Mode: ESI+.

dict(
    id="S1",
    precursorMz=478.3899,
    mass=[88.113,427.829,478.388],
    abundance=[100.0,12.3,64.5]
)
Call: Ion formula probably C29H52NO4+. A better scan would help confirm this. Confidence 0.80. Observed at 8.5 min.
Peak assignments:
  88.113 = C5H14N+
  478.388 = C29H52NO4+ (precursor)

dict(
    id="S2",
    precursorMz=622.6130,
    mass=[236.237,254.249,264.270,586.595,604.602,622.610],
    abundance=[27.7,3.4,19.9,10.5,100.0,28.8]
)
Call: A weak lead: Cer 40:1;O2, C40H79NO3, [M+H]+. Confidence 0.56. Observed at 8.5 min.
Peak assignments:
  236.237 = C16H30N+
  264.270 = C18H34N+
  586.595 = C40H76NO+
  604.602 = C40H78NO2+
  622.610 = C40H80NO3+ (precursor)

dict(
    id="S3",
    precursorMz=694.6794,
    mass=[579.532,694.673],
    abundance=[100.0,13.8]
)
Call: Likely inorganic or metal-containing ion. Confidence 0.80. Observed at 8.7 min.

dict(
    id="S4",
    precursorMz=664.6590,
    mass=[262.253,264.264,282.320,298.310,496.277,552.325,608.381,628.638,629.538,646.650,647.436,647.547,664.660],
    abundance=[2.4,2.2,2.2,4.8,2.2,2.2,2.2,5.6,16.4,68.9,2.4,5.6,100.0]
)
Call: A weak lead: Cer 43:1;O2, C43H85NO3, [M+H]+. A better scan would help confirm this. Confidence 0.52. Observed at 8.8 min.
Peak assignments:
  298.310 = C19H40NO+
  628.638 = C43H82NO+
  646.650 = C43H84NO2+
  664.660 = C43H86NO3+ (precursor)

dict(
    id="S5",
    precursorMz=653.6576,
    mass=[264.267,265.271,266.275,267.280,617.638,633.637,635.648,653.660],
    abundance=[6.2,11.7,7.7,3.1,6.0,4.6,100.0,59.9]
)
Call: Precursor loses H2O to 635.648. Ranked ion formulas (unconfirmed): C41H85N2O3+ (score 0.64, explains 58%); C46H85O+ (score 0.35, explains 42%). Top candidate: [M+H]+ of C41H84N2O3. Under C41H85N2O3+: fragments: 635.648 C41H83N2O2+, 617.638 C41H81N2O+, 264.267 C18H34N+. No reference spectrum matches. Observed at 8.9 min.

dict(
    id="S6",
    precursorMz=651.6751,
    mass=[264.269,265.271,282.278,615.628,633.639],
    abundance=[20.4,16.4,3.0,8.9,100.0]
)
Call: Ranked ion formulas (unconfirmed): C42H87N2O2+ (score 0.11, explains 59%). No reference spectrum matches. Observed at 9.0 min.

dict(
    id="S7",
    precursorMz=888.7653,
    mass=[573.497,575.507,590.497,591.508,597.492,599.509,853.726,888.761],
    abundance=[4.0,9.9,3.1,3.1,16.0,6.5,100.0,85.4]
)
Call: Ion formula probably C55H102NO7+. Observed at 9.1 min.
Peak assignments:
  575.507 = C37H67O4+
  599.509 = C39H67O4+
  853.726 = C55H97O6+
  888.761 = C55H102NO7+ (precursor)

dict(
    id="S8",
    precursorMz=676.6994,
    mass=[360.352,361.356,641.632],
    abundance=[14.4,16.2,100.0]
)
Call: Likely inorganic or metal-containing ion. Confidence 0.80. Observed at 9.2 min.

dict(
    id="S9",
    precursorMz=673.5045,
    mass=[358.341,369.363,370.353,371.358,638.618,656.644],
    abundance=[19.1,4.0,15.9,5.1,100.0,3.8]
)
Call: Likely inorganic or metal-containing ion. A better scan would help confirm this. Confidence 0.59. Observed at 9.2 min.

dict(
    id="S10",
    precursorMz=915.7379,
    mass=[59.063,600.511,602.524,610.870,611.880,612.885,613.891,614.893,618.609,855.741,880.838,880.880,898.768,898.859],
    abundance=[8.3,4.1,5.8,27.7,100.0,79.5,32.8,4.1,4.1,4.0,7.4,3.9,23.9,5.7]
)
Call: Ion formula C58H100NaO6+; adduct and structure open. Another ion of the same compound would help confirm this. Observed at 10.3 min.

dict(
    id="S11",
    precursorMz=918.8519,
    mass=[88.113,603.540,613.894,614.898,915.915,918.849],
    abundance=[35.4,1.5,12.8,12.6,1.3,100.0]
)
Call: Ion formula probably C58H112NO6+. Confidence 0.64. Observed at 10.3 min.
Peak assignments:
  603.540 = C39H71O4+
  918.849 = C58H112NO6+ (precursor)

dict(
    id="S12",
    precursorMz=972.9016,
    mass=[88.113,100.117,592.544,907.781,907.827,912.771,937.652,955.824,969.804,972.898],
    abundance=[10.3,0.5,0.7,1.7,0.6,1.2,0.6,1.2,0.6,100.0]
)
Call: Ion formula probably C62H118NO6+. Confidence 0.59. Observed at 10.7 min.

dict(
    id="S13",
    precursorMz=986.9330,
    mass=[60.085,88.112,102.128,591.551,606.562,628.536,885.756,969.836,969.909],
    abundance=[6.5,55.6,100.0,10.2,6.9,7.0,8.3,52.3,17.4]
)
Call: Precursor loses NH3 to 969.909. Small ions: 102.128 C6H16N+, 88.112 C5H14N+. No confident formula. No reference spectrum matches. Observed at 10.7 min.

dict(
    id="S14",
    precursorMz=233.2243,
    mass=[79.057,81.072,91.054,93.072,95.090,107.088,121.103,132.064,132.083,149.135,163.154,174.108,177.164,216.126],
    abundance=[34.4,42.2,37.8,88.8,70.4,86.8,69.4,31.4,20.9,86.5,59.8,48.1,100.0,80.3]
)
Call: No confident formula. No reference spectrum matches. Observed at 10.7 min.

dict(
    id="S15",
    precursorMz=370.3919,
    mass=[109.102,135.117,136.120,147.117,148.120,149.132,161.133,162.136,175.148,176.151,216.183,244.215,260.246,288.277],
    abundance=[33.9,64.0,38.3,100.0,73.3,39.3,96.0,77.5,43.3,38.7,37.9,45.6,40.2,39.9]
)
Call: Small ions: 161.133 C12H17+, 147.117 C11H15+, 135.117 C10H15+, 109.102 C8H13+. No confident formula. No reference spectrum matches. Observed at 10.7 min.

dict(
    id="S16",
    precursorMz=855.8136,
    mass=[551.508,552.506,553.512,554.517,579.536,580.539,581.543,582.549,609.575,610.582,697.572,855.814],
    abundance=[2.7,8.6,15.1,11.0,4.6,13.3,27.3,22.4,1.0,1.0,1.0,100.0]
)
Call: Ion formula probably C52H107N2O6+. Another ion of the same compound would help confirm this. Confidence 0.54. Observed at 10.8 min.
Peak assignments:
  554.517 = C34H68NO4+
  582.549 = C36H72NO4+
  855.814 = C52H107N2O6+ (precursor)

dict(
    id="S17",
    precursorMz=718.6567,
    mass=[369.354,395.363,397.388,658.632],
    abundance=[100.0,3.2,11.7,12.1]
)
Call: A weak lead: CE 22:4, C49H80O2, [M+NH4]+. A better scan would help confirm this. Confidence 0.60. Observed at 10.9 min.
Peak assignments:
  369.354 = C27H45+
  658.632 = C47H80N+

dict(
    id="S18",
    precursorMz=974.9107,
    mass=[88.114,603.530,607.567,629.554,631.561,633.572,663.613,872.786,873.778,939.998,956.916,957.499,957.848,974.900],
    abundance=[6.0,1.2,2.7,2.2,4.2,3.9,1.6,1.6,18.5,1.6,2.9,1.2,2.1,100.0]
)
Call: Ion formula probably C62H120NO6+. Observed at 10.9 min.

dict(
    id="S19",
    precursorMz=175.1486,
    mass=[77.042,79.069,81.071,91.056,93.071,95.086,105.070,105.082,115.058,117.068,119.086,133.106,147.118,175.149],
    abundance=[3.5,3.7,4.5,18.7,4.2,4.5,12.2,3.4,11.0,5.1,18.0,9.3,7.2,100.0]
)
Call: Ion formula C13H19+; adduct and structure open. A better scan would help confirm this. Confidence 0.98. Observed at 11.0 min.
Peak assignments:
  81.071 = C6H9+
  91.056 = C7H7+
  95.086 = C7H11+
  105.070 = C8H9+
  119.086 = C9H11+
  147.118 = C11H15+
  175.149 = C13H19+ (precursor)

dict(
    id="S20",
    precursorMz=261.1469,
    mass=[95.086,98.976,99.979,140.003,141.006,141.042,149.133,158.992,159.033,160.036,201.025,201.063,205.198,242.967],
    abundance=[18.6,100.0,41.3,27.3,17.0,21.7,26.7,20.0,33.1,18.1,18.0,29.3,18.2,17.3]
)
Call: Small ions: 149.133 C11H17+, 95.086 C7H11+. No confident formula. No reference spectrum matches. Observed at 11.0 min.

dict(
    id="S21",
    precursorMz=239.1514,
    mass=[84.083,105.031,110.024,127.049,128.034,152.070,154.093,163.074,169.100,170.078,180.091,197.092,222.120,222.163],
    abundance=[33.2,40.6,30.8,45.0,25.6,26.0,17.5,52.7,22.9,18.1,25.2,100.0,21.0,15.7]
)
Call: Small ions: 110.024 C5H4NO2+. No confident formula. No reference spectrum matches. Observed at 11.3 min.

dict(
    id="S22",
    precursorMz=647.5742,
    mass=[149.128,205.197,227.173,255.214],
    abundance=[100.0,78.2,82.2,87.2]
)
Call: Ion formula probably C40H75N2O4+. Confidence 0.55. Observed at 11.4 min.
Peak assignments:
  149.128 = C6H17N2O2+
  205.197 = C15H25+

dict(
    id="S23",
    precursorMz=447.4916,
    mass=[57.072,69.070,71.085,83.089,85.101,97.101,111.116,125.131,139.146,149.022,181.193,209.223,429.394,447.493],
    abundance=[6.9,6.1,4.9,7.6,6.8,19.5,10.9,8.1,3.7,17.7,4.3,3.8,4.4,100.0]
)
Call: Small ions: 111.116 C8H15+, 97.101 C7H13+, 85.101 C6H13+, 71.085 C5H11+, 69.070 C5H9+. No confident formula. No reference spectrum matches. Observed at 11.4 min.

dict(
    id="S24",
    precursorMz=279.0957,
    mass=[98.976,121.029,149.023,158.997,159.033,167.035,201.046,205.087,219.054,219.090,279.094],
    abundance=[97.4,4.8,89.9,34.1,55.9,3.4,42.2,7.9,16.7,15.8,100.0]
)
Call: Ion formula C18H16OP+; adduct and structure open. Some main peaks are unassigned, so the spectrum may be mixed. Observed at 11.5 min.

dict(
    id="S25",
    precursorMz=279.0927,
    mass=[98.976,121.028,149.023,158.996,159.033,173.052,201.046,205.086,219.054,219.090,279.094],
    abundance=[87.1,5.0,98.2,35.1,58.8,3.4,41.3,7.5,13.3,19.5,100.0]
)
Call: Likely metal adduct ion. Confidence 0.56. Observed at 11.7 min.

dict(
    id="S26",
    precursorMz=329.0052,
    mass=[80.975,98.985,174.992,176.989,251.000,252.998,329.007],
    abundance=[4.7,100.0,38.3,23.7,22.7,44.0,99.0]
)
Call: Ranked ion formulas (unconfirmed): C6H11N4O8P2+ (score 0.15, explains 86%). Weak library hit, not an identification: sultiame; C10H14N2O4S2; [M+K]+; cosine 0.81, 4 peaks. Observed at 11.7 min.

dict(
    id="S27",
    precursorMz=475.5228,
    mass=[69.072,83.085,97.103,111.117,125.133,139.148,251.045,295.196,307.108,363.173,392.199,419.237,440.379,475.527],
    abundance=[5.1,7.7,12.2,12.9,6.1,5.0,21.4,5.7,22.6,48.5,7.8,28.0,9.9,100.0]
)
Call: Small ions: 139.148 C10H19+, 125.133 C9H17+, 111.117 C8H15+, 97.103 C7H13+, 83.085 C6H11+. No confident formula. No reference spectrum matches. Observed at 12.1 min.

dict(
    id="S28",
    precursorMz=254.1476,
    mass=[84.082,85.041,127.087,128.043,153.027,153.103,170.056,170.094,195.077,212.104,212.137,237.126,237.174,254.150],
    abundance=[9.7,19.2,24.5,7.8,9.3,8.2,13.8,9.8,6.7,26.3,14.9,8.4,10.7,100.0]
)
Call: Precursor loses C2H2O to 212.137. Small ions: 170.056 C6H8N3O3+, 85.041 C3H5N2O+, 84.082 C5H10N+. Possible markers: 84.082 (lysine or pipecolate immonium). No confident formula. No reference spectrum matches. Observed at 13.0 min.

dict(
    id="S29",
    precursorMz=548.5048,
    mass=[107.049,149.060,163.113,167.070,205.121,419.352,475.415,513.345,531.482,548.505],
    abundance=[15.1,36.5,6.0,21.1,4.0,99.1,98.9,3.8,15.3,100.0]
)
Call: [M+NH4]+ of C35H62O3; probably Irganox 1076, CCCCCCCCCCCCCCCCCCOC(=O)CCc1cc(C(C)(C)C)c(O)c(C(C)(C)C)c1 or a near isomer. Confidence 0.87. Observed at 13.5 min.
Peak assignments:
  107.049 = C7H7O+
  149.060 = C9H9O2+
  163.113 = C11H15O+
  167.070 = C9H11O3+
  419.352 = C27H47O3+
  475.415 = C31H55O3+
  531.482 = C35H63O3+
  548.505 = C35H66NO3+ (precursor)
Ranked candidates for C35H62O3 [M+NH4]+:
  Irganox 1076, CCCCCCCCCCCCCCCCCCOC(=O)CCc1cc(C(C)(C)C)c(O)c(C(C)(C)C)c1 (0.39)
  octadecyl 3-(2,3-ditert-butyl-4-hydroxyphenyl)propanoate, CCCCCCCCCCCCCCCCCCOC(=O)CCc1ccc(O)c(C(C)(C)C)c1C(C)(C)C (0.03)
  something else (0.58)

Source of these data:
Organism: Homo sapiens
Sample metadata: material: plasma
Data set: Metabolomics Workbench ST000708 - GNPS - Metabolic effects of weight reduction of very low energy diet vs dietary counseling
Tags: Metabolomics Workbench, ST000708, MS analysis
